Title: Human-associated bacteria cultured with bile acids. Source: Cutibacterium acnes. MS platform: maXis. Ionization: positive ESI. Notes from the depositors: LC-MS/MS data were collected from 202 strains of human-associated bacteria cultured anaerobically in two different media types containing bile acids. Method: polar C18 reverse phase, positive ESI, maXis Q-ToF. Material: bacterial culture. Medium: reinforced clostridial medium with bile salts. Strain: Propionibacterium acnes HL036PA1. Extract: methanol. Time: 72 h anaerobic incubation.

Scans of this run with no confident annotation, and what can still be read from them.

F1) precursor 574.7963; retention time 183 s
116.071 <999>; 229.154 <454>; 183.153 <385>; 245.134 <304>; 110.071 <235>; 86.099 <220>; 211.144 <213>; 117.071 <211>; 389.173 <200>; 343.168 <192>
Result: Small ions: 116.071 C5H10NO2+, 110.071 C5H8N3+. Commonly read as 110.071 (histidine immonium), though other structures fit.

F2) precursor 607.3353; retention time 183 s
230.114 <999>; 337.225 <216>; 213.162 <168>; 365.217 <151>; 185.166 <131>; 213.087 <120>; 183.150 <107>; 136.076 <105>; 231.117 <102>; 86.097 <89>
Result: Small ions: 136.076 C8H10NO+, 86.097 C5H12N+.

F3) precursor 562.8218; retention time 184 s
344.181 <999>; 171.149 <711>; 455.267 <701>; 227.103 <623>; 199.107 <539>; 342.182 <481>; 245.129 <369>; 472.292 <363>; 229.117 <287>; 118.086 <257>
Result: Small ions: 118.086 C5H12NO2+.

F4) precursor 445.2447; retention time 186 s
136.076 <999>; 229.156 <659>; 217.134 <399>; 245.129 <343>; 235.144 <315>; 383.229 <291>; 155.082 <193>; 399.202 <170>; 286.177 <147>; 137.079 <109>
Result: Ranked ion formulas (unconfirmed): C23H33N4O5+ 0.18. Losses from the precursor: C2H6O to 399.202. Small ions: 136.076 C8H10NO+. Commonly read as 136.076 (tyrosine immonium), though other structures fit.

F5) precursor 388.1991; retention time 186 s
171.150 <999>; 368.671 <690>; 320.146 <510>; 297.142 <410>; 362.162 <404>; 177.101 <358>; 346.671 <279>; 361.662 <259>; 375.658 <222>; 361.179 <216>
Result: Small ions: 171.150 C9H19N2O+.

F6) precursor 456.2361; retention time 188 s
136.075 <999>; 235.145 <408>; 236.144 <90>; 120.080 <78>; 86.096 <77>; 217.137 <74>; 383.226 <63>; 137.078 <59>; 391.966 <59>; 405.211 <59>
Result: Small ions: 120.080 C8H10N+, 86.096 C5H12N+.

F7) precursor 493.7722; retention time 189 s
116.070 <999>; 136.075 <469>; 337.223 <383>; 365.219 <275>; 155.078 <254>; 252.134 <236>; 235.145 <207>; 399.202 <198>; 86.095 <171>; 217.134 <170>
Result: Small ions: 116.070 C5H10NO2+.

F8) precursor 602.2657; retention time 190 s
217.134 <999> (C13H17N2O+); 340.131 <335> (C15H22N3O4S+); 245.127 <319> (C14H17N2O2+); 167.082 <292> (C8H11N2O2+); 263.141 <278>; 84.081 <214> (C5H10N+); 218.140 <211>; 116.070 <203> (C5H10NO2+); 120.081 <157> (C8H10N+); 341.134 <149>
Result: Ion C29H40N5O7S+, likely [M+H]+ of C29H39N5O7S; structure open. This scan alone may not settle the call. (p = 0.88).
Structure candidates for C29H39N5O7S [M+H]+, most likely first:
- CSCCC(NC(=O)C1CCC(=O)N1)C(=O)N1CCCC1C(=O)NC(Cc1ccccc1)C(=O)N1CCCC1C(=O)O (in silico), p=0.18
- something else, p=0.82

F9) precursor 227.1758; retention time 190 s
86.096 <999> (C5H12N+); 154.160 <687> (C10H20N+ (loss of C2H3NO2)); 114.091 <188> (C6H12NO+); 182.156 <160>; 98.095 <121>; 155.163 <66>; 199.177 <50>; 114.042 <48>; 112.113 <47>; 85.101 <34>
Result: Ion C12H23N2O2+, likely [M+H]+ of C12H22N2O2; structure open. This scan alone may not settle the call. (p = 0.91).
Structure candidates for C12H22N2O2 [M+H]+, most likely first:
- Cyclo(L-leucyl-leucyl), CC(C)CC1NC(=O)C(CC(C)C)NC1=O, p=0.30
- Cyclo-(Leu-Ile), CCC(C)C1N=C(O)C(CC(C)C)N=C1O, p=0.09
- cyclo(L-isoleucyl-isoleucyl), CCC(C)C1NC(=O)C(C(C)CC)NC1=O, p=0.05
- something else, p=0.56

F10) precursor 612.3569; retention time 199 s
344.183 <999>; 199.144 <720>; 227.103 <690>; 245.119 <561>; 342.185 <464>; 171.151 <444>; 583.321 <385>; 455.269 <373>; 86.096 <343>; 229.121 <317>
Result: Small ions: 86.096 C5H12N+. Commonly read as 86.096 (leucine or isoleucine immonium), though other structures fit.

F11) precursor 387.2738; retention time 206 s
205.131 <999> (C10H18N2NaO+); 206.134 <182>; 178.121 <160> (C9H17NNaO+); 84.044 <46> (C4H6NO+); 184.075 <40> (C12H10NO+); 385.048 <37>; 245.926 <37>; 120.081 <33>; 130.067 <33>; 183.094 <33>
Result: Ion formula probably C20H36N4NaO2+. (p = 0.78)

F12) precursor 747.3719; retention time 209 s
233.128 <999> (C13H17N2O2+); 261.123 <406> (C14H17N2O3+); 234.132 <200>; 86.097 <182> (C5H12N+); 245.113 <151>; 376.183 <147> (C14H26N5O7+); 279.133 <131>; 120.082 <119> (C8H10N+); 470.243 <83> (C29H32N3O3+); 263.141 <57>
Result: Ion C39H51N6O9+, likely [M+H]+ of C39H50N6O9; structure open. This scan alone may not settle the call. (p = 0.80)

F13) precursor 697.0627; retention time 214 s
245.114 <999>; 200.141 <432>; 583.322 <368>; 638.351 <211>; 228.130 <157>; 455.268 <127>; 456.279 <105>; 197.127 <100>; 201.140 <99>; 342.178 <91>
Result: Not annotated.

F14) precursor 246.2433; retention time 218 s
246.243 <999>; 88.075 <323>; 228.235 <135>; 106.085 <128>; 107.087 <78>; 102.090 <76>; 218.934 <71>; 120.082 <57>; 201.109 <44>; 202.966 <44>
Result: Composition C14H32NO2+; not identified further.

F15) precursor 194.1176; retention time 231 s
107.049 <999> (C7H7O+ (loss of C4H9NO)); 135.044 <966> (C8H7O2+ (loss of C3H9N)); 194.117 <240> (C11H16NO2+ (precursor)); 122.066 <130>; 137.046 <120> (C7H7NO2+•); 171.030 <102>; 150.100 <95>; 83.060 <91>; 131.001 <91>; 79.052 <89>
Result: Composition C11H16NO2+; not identified further. This scan alone may not settle the call. (p = 0.98)
